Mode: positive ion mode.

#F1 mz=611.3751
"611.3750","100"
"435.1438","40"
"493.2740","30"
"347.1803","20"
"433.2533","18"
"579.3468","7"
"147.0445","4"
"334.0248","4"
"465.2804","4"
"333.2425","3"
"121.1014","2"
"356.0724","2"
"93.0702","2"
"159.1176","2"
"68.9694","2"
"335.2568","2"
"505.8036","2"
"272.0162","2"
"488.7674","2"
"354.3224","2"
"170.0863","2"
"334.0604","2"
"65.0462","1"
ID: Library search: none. No confident formula. Low-mass fragments fit 121.1014 C9H13+, 93.0702 C7H9+. RT 7.3 min.

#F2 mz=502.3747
"89.0603","100"
"133.0861","79"
"359.2063","64" = C18H31O7+
"291.2320","48"
"165.0912","45" = C10H13O2+
"485.3476","41" = C27H49O7+ loss of NH3
"71.0862","34" = C5H11+
"121.0651","27" = C8H9O+
"247.2056","27" = C17H27O+
"177.1124","26"
"85.1018","24" = C6H13+
"209.1173","19" = C12H17O3+
"57.0708","11" = C4H9+
"271.1550","9" = C14H23O5+
"335.2575","8"
"87.0449","7" = C4H7O2+
"315.1800","7" = C16H27O6+
"147.0803","6" = C10H11O+
"163.1114","3"
"127.1490","3"
"221.1381","3"
"191.1068","3"
"502.3725","3" = precursor
"149.0966","2"
"211.0747","2"
"269.1026","2"
"107.0701","2"
ID: [M+NH4]+ of C27H48O7; a weak lead is CCCCCCCCCc1ccc(OCCOCCOCCOCCOCCOCCO)cc1 or something close to it. Class: Benzene and substituted derivatives. RT 7.3 min.
Possible structures for C27H48O7 [M+NH4]+ (probability): 21% CCCCCCC(C)(C)c1ccc(OCCOCCOCCOCCOCCOCCO)cc1 | 14% CCCCCCCCCc1ccc(OCCOCCOCCOCCOCCOCCO)cc1 | 65% none of these

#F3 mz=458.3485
"315.1804","100" = C16H27O6+
"133.0861","59"
"89.0603","58"
"165.0912","38" = C10H13O2+
"121.0650","29" = C8H9O+
"71.0863","27" = C5H11+
"441.3218","27" = C25H45O6+ loss of NH3
"291.2320","23"
"209.1170","18" = C12H17O3+
"85.1018","18" = C6H13+
"247.2059","16" = C17H27O+
"177.1121","10"
"57.0708","8" = C4H9+
"147.0805","5" = C10H11O+
"227.1289","5" = C12H19O4+
"271.1544","4" = C14H23O5+
"191.1073","3"
"127.1482","3"
"163.1115","3"
"383.2559","3"
"306.7849","2"
"231.8273","2"
"282.9575","2"
"78.9368","2"
"70.9743","2"
ID: [M+NH4]+ of C25H44O6; a weak lead is CCCCCCCCCc1ccc(OCCOCCOCCOCCOCCO)cc1 or something close to it. Class: Benzene and substituted derivatives. RT 7.3 min.
Possible structures for C25H44O6 [M+NH4]+ (probability): 28% CCCCCCC(C)(C)c1ccc(OCCOCCOCCOCCOCCO)cc1 | 14% CCCCCCCCCc1ccc(OCCOCCOCCOCCOCCO)cc1 | 58% none of these

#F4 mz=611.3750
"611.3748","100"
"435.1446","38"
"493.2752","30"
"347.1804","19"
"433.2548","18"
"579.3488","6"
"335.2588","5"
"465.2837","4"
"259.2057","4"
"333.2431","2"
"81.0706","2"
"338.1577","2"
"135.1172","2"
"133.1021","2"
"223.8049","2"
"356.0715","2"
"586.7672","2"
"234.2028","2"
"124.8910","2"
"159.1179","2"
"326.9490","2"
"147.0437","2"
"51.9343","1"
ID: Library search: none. No confident formula. Losses from the precursor: CH4O to 579.3488. Low-mass fragments fit 135.1172 C10H15+, 133.1021 C10H13+, 81.0706 C6H9+. RT 7.4 min.

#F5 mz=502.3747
"89.0603","100"
"133.0862","88"
"359.2066","55" = C18H31O7+
"291.2320","48"
"165.0912","42" = C10H13O2+
"485.3475","40" = C27H49O7+ loss of NH3
"71.0863","35" = C5H11+
"121.0651","28" = C8H9O+
"177.1126","25"
"85.1019","24" = C6H13+
"247.2061","23" = C17H27O+
"209.1172","18" = C12H17O3+
"57.0707","13" = C4H9+
"271.1547","8" = C14H23O5+
"147.0808","7" = C10H11O+
"315.1812","7" = C16H27O6+
"87.0447","7" = C4H7O2+
"335.2588","5"
"107.0709","4" = C4H11O3+
"149.0960","4"
"131.0706","4"
"273.2220","3"
"193.1203","3"
"191.1063","3"
"221.1392","3"
"128.9397","3"
"384.9488","2"
ID: [M+NH4]+ of C27H48O7; a weak lead is CCCCCCCCCc1ccc(OCCOCCOCCOCCOCCOCCO)cc1 or something close to it. Class: Benzene and substituted derivatives. RT 7.4 min.
Possible structures for C27H48O7 [M+NH4]+ (probability): 21% CCCCCCC(C)(C)c1ccc(OCCOCCOCCOCCOCCOCCO)cc1 | 14% CCCCCCCCCc1ccc(OCCOCCOCCOCCOCCOCCO)cc1 | 65% none of these

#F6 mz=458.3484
"315.1803","100" = C16H27O6+
"133.0862","71"
"89.0603","65"
"165.0911","43" = C10H13O2+
"71.0863","34" = C5H11+
"121.0650","32" = C8H9O+
"441.3204","30" = C25H45O6+ loss of NH3
"291.2323","26"
"85.1019","22" = C6H13+
"209.1174","20" = C12H17O3+
"247.2058","15" = C17H27O+
"177.1123","12"
"57.0708","11" = C4H9+
"227.1279","7" = C12H19O4+
"271.1546","5" = C14H23O5+
"147.0810","5" = C10H11O+
"218.2356","2"
"87.0445","2"
"127.1474","2"
"157.0368","2"
"84.0968","2"
"50.0166","2"
ID: [M+NH4]+ of C25H44O6; a weak lead is CCCCCCCCCc1ccc(OCCOCCOCCOCCOCCO)cc1 or something close to it. Class: Benzene and substituted derivatives. RT 7.4 min.
Possible structures for C25H44O6 [M+NH4]+ (probability): 28% CCCCCCC(C)(C)c1ccc(OCCOCCOCCOCCOCCO)cc1 | 14% CCCCCCCCCc1ccc(OCCOCCOCCOCCOCCO)cc1 | 58% none of these

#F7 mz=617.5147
"617.5142","100" = precursor
"177.0883","22"
"339.2890","18" = C21H39O3+
"599.5042","17" = C39H67O4+ loss of H2O
"95.0861","15" = C7H11+
"223.1309","13"
"81.0706","13" = C6H9+
"109.1016","13" = C8H13+
"335.2603","12"
"193.1200","12"
"525.4673","10" = C36H61O2+ loss of C3H8O3
"123.1172","10" = C9H15+
"543.4821","9"
"67.0550","8" = C5H7+
"261.2214","8" = C18H29O+
"121.1015","8" = C9H13+
"337.2731","6" = C21H37O3+
"135.1168","6" = C10H15+
"97.1017","6" = C7H13+
"243.2106","5" = C18H27+
"147.1172","5" = C11H15+
"69.0706","5" = C5H9+
"137.1325","4" = C10H17+
"89.0601","4"
"107.0864","4" = C8H11+
"83.0861","4" = C6H11+
"175.1487","4" = C13H19+
"57.0707","4" = C4H9+
ID: Best ion formula, uncertain: C39H69O5+. RT 7.4 min.

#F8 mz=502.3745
"89.0603","100"
"133.0862","95"
"359.2068","60" = C18H31O7+
"291.2317","55"
"165.0912","44" = C10H13O2+
"485.3464","41" = C27H49O7+ loss of NH3
"71.0863","40" = C5H11+
"85.1019","35" = C6H13+
"177.1128","32"
"247.2055","28" = C17H27O+
"121.0651","24" = C8H9O+
"209.1173","19" = C12H17O3+
"57.0707","13" = C4H9+
"147.0806","10" = C10H11O+
"87.0446","9" = C4H7O2+
"335.2569","8"
"271.1536","6" = C14H23O5+
"253.1422","5"
"315.1791","5" = C16H27O6+
"221.1396","4"
"191.1061","3"
"128.1711","3"
"137.9966","3"
"69.9243","3"
"53.9723","3"
ID: [M+NH4]+ of C27H48O7; a weak lead is CCCCCCCCCc1ccc(OCCOCCOCCOCCOCCOCCO)cc1 or something close to it. Class: Benzene and substituted derivatives. RT 7.4 min.
Possible structures for C27H48O7 [M+NH4]+ (probability): 21% CCCCCCC(C)(C)c1ccc(OCCOCCOCCOCCOCCOCCO)cc1 | 14% CCCCCCCCCc1ccc(OCCOCCOCCOCCOCCOCCO)cc1 | 65% none of these

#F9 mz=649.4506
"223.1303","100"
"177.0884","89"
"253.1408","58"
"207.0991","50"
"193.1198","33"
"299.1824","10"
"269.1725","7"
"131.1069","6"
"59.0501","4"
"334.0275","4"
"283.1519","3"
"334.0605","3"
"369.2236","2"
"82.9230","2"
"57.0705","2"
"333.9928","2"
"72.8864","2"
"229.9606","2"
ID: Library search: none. Formula candidates: C32H66NaO11+ 0.13. Low-mass fragments fit 131.1069 C7H15O2+. RT 7.4 min.

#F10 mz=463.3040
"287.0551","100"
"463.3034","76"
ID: Composition C25H44NaO6+; not identified further. Another ion of the same compound would help confirm this. Some main peaks are unassigned, so the spectrum may be mixed. RT 7.4 min.

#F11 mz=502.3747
"133.0862","100"
"89.0603","92"
"359.2072","59" = C18H31O7+
"291.2321","53"
"165.0913","38" = C10H13O2+
"71.0863","34" = C5H11+
"121.0648","30" = C8H9O+
"485.3474","29" = C27H49O7+ loss of NH3
"177.1119","26"
"85.1019","24" = C6H13+
"209.1174","24" = C12H17O3+
"424.9519","20"
"247.2058","18" = C17H27O+
"57.0708","13" = C4H9+
"193.1204","13"
"334.0265","12"
"147.0804","10" = C10H11O+
"334.0601","8"
"442.9630","7"
"87.0446","7" = C4H7O2+
"271.1526","7"
"223.1301","6"
"82.9204","5"
"194.1214","5"
"99.9910","5"
"60.9063","5"
ID: [M+NH4]+ of C27H48O7; a weak lead is CCCCCCCCCc1ccc(OCCOCCOCCOCCOCCOCCO)cc1 or something close to it. Class: Benzene and substituted derivatives. RT 7.4 min.
Possible structures for C27H48O7 [M+NH4]+ (probability): 21% CCCCCCC(C)(C)c1ccc(OCCOCCOCCOCCOCCOCCO)cc1 | 14% CCCCCCCCCc1ccc(OCCOCCOCCOCCOCCOCCO)cc1 | 65% none of these

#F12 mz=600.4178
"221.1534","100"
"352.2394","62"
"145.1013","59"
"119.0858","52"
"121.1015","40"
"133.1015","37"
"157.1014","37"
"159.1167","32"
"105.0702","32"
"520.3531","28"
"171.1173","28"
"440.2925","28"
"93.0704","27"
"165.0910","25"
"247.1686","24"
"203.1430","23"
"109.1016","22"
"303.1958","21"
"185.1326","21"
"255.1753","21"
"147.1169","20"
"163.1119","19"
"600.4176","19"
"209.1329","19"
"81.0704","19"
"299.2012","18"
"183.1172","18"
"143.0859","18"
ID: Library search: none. Formula candidates: C36H59NO4P+ 0.22. Low-mass fragments fit 171.1173 C13H15+, 159.1167 C12H15+, 157.1014 C12H13+, 147.1169 C11H15+, 145.1013 C11H13+, 143.0859 C11H11+, 133.1015 C10H13+, 121.1015 C9H13+, 119.0858 C9H11+, 109.1016 C8H13+, 105.0702 C8H9+, 93.0704 C7H9+, 81.0704 C6H9+. RT 7.4 min.

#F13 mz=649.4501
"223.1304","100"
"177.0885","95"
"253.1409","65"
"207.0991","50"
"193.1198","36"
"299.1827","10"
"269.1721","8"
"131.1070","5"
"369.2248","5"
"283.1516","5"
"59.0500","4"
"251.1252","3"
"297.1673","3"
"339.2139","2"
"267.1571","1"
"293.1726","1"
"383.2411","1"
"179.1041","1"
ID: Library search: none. Formula candidates: C32H66NaO11+ 0.20. RT 7.4 min.

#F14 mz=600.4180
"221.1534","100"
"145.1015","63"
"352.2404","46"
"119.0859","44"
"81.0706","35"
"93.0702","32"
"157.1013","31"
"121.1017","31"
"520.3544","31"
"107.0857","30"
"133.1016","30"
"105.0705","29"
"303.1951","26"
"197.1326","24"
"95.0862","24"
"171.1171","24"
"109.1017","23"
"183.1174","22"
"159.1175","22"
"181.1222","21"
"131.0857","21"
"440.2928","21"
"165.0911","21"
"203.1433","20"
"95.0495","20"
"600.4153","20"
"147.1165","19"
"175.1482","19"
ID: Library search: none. Formula candidates: C36H59NO4P+ 0.21. Low-mass fragments fit 171.1171 C13H15+, 159.1175 C12H15+, 157.1013 C12H13+, 147.1165 C11H15+, 145.1015 C11H13+, 133.1016 C10H13+, 131.0857 C10H11+, 121.1017 C9H13+, 119.0859 C9H11+, 109.1017 C8H13+, 107.0857 C8H11+, 105.0705 C8H9+, 95.0862 C7H11+, 95.0495 C6H7O+, 93.0702 C7H9+, 81.0706 C6H9+. RT 7.4 min.

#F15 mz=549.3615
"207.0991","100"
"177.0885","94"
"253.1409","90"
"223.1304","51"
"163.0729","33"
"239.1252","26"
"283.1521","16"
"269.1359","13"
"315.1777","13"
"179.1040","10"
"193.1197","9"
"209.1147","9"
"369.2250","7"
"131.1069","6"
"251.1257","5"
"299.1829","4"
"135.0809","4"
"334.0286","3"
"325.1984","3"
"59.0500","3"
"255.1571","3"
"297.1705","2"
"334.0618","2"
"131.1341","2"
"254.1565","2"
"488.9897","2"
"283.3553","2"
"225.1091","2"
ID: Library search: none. Formula candidates: C26H54NaO10+ 0.12. Low-mass fragments fit 131.1069 C7H15O2+. RT 7.4 min.

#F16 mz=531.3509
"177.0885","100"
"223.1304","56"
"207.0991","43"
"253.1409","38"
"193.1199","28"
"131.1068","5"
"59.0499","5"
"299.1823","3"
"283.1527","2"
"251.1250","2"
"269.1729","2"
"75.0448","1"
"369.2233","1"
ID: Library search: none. Formula candidates: C26H52NaO9+ 0.24. Low-mass fragments fit 131.1068 C7H15O2+. RT 7.5 min.

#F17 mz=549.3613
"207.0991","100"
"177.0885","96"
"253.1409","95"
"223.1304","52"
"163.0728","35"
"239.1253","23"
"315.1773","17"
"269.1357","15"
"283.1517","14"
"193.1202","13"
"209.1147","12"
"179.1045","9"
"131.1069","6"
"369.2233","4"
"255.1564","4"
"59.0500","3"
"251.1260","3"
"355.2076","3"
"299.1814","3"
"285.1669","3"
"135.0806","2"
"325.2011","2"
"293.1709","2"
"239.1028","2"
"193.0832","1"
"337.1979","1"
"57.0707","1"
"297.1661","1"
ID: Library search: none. Formula candidates: C26H54NaO10+ 0.14. Low-mass fragments fit 131.1069 C7H15O2+. RT 7.5 min.

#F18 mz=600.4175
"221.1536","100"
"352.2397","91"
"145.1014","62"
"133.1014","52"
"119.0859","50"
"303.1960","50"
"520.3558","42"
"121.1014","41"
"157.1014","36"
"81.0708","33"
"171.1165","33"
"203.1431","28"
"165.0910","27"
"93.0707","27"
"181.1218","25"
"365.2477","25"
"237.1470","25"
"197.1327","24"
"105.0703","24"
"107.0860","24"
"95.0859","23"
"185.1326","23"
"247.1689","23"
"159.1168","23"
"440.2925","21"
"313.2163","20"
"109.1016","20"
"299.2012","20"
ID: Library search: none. Formula candidates: C36H59NO4P+ 0.20. Low-mass fragments fit 171.1165 C13H15+, 159.1168 C12H15+, 157.1014 C12H13+, 145.1014 C11H13+, 133.1014 C10H13+, 121.1014 C9H13+, 119.0859 C9H11+, 109.1016 C8H13+, 107.0860 C8H11+, 105.0703 C8H9+, 95.0859 C7H11+, 93.0707 C7H9+, 81.0708 C6H9+. RT 7.5 min.

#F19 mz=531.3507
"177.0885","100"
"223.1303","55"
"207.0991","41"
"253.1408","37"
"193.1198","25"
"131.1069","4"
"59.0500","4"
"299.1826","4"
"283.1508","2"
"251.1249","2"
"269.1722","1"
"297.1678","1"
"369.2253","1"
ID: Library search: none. Formula candidates: C26H52NaO9+ 0.29. RT 7.5 min.

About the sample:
Organism or sample type: Monarda punctata
Instrument: Orbitrap Fusion
Sample: setting: botanical garden, adult live plants; material: flower
Data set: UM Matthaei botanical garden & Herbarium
